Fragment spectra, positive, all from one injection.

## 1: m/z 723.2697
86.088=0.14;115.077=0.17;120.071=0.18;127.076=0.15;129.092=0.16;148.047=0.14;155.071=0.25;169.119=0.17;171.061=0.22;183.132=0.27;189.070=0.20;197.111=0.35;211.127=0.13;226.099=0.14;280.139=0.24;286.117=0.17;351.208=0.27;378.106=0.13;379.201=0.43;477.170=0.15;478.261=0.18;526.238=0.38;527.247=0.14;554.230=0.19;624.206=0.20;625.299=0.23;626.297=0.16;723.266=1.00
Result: Low-mass fragments fit 155.071 C8H11O3+, 129.092 C7H13O2+, 127.076 C7H11O2+. Elutes at 3.0 min.

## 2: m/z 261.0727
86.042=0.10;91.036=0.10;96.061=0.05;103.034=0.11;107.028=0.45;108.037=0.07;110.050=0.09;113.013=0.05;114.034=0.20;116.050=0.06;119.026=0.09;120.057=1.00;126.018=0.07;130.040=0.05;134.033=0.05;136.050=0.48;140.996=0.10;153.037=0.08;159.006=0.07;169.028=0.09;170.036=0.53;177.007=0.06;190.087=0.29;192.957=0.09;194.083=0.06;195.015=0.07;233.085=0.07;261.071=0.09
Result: Low-mass fragments fit 126.018 C5H4NO3+. Elutes at 2.7 min.

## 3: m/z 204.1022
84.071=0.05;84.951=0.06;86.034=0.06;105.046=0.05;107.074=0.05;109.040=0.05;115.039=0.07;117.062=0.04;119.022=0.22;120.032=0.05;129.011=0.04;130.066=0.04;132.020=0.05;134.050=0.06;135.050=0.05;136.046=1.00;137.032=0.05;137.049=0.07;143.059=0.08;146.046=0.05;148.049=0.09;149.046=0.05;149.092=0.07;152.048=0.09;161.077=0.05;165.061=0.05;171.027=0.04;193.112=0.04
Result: Best ion formula, uncertain: C12H14NO2+. Some main peaks are unassigned, so the spectrum may be mixed. Elutes at 2.8 min.

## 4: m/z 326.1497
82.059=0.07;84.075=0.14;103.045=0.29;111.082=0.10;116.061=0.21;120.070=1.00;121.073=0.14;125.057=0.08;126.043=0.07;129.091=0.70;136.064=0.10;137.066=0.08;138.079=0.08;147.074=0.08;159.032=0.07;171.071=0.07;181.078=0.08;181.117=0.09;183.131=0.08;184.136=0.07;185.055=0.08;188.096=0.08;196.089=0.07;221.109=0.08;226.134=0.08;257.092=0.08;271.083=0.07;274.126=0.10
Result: Best ion formula, uncertain: C18H20N3O3+. Some main peaks are unassigned, so the spectrum may be mixed. Elutes at 3.0 min.

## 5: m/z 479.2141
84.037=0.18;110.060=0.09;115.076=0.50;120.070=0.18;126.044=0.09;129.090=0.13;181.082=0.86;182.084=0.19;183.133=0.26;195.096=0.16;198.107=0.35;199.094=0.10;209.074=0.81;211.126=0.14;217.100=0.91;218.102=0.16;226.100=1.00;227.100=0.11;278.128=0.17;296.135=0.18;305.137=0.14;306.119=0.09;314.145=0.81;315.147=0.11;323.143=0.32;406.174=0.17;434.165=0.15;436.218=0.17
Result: Unassigned. Elutes at 3.2 min.

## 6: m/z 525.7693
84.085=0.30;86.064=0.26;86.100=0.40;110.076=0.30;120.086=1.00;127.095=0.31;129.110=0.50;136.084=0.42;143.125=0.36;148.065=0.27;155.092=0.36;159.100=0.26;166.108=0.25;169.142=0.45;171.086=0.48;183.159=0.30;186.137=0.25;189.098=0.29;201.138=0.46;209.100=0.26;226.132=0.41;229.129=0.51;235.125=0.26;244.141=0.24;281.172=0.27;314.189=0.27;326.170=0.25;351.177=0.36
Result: No confident match or formula. Elutes at 3.3 min.

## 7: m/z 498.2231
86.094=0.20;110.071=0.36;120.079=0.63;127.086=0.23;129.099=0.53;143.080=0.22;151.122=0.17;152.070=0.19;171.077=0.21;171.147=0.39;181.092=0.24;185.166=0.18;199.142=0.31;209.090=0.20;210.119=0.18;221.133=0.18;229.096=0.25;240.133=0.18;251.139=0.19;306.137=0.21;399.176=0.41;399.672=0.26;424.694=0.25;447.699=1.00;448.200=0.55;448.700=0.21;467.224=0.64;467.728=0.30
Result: Low-mass fragments fit 143.080 C6H11N2O2+. Elutes at 3.3 min.

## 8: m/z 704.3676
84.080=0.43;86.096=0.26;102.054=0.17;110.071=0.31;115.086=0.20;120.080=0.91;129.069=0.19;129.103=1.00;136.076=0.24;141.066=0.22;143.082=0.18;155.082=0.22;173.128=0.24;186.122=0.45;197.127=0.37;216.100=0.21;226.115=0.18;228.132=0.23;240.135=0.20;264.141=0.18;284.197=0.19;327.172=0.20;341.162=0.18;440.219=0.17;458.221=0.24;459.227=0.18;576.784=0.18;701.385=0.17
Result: Low-mass fragments fit 141.066 C6H9N2O2+, 136.076 C8H10NO+, 129.103 C6H13N2O+, 129.069 C10H9+, 120.080 C8H10N+, 115.086 C5H11N2O+, 110.071 C5H8N3+, 86.096 C5H12N+, 84.080 C5H10N+. Possible markers: 136.076 (tyrosine immonium), 120.080 (phenylalanine immonium), 110.071 (histidine immonium). Elutes at 3.9 min.

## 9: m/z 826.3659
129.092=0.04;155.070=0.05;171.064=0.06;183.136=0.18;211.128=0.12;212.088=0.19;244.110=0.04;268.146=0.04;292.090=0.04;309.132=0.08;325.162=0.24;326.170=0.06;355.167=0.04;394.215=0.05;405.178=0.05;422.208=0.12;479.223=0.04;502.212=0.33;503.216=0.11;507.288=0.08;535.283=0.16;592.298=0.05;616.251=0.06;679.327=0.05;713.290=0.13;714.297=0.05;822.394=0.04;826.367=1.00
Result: Low-mass fragments fit 129.092 C7H13O2+. Elutes at 3.1 min.

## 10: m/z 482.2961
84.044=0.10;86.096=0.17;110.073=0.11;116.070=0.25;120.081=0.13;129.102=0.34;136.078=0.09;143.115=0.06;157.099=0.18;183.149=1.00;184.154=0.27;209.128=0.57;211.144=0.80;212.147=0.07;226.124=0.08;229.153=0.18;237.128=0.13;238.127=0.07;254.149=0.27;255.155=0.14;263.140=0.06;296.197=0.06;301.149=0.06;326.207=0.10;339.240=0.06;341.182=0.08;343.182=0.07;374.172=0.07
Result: Low-mass fragments fit 129.102 C6H13N2O+, 120.081 C8H10N+, 116.070 C5H10NO2+, 86.096 C5H12N+, 84.044 C4H6NO+. Possible markers: 86.096 (leucine or isoleucine immonium). Elutes at 4.1 min.

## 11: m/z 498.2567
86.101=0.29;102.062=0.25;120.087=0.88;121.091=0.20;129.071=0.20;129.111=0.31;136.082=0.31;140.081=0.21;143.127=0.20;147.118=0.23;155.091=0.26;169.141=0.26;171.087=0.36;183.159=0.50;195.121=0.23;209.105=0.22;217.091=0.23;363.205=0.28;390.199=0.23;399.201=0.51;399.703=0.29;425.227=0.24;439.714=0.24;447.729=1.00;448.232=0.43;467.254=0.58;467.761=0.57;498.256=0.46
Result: Low-mass fragments fit 171.087 C6H11N4O2+, 140.081 C6H10N3O+. Elutes at 3.3 min.

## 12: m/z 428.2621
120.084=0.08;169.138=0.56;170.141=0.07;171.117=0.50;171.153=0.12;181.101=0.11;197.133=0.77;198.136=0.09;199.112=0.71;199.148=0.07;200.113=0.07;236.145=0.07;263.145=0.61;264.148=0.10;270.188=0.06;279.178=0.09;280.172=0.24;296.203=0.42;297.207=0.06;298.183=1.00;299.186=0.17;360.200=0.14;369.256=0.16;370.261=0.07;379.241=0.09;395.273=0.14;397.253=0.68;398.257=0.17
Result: Mass differences fit C5H8 to 360.200. Low-mass fragments fit 171.117 C13H15+. Elutes at 4.0 min.

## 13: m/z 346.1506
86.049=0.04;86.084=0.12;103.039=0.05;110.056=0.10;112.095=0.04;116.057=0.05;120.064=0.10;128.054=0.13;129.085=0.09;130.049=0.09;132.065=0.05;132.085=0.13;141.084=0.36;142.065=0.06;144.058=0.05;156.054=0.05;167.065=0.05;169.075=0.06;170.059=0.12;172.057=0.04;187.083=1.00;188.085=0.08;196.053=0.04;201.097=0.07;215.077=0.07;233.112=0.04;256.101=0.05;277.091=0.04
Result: Low-mass fragments fit 142.065 C10H8N+, 132.065 C5H10NO3+, 130.049 C5H8NO3+. Elutes at 2.7 min.

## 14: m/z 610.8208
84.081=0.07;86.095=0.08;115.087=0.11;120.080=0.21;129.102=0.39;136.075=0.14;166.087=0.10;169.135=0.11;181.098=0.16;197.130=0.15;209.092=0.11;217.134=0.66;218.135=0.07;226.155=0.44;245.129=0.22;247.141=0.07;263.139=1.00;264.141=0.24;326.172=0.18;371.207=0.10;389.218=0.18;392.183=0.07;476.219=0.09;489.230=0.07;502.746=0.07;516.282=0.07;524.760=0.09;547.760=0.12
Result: Low-mass fragments fit 115.087 C5H11N2O+, 86.095 C5H12N+, 84.081 C5H10N+. Elutes at 3.8 min.

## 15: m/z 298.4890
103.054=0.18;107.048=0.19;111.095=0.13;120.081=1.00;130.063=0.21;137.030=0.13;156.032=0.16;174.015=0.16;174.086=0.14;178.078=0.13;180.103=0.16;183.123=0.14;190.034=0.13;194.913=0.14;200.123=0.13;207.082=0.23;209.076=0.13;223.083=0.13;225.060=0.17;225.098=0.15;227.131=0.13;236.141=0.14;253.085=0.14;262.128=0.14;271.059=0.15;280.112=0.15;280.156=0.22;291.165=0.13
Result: No confident match or formula. Elutes at 4.0 min.

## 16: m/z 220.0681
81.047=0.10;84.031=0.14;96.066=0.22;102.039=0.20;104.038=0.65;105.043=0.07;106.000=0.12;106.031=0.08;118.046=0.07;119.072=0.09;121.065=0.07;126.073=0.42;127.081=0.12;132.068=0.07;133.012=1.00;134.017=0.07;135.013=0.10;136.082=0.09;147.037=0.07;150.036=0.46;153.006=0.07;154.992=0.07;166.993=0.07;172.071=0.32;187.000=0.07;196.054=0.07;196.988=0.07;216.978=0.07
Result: No annotation. Elutes at 3.0 min.

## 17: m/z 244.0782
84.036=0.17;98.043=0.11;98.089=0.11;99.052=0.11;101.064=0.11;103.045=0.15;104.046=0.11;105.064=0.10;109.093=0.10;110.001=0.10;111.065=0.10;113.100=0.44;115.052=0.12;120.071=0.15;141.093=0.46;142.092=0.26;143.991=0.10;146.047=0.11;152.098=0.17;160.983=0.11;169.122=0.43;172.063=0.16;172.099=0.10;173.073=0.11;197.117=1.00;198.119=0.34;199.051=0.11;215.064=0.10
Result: No annotation. Elutes at 3.5 min.

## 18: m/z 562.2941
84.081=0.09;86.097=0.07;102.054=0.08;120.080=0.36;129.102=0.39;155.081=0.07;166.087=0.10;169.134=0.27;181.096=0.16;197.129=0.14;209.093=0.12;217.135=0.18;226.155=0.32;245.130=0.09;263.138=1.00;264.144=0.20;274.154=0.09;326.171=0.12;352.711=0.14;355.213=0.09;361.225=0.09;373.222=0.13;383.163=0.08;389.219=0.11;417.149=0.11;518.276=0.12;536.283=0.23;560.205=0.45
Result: Low-mass fragments fit 166.087 C9H12NO2+, 129.102 C6H13N2O+, 120.080 C8H10N+, 84.081 C5H10N+. Possible markers: 120.080 (phenylalanine immonium). Elutes at 3.8 min.

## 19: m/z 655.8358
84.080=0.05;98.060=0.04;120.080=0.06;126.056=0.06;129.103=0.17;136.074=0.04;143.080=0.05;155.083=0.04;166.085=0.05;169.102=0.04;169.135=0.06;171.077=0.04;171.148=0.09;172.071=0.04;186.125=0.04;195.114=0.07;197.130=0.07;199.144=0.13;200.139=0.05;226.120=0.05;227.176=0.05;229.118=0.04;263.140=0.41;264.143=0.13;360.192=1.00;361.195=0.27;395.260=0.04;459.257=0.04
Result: Low-mass fragments fit 129.103 C6H13N2O+, 120.080 C8H10N+. Elutes at 3.8 min.

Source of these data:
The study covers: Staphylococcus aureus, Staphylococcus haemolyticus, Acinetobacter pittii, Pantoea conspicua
Acquired on: maXis
Sample metadata: extract: 50% methanol; material: bacterial isolate extract; method: C18 reversed phase, positive mode, maXis Impact
Data set: Metabolome vs Metagenome Project
Tags: Bacteria, ISS
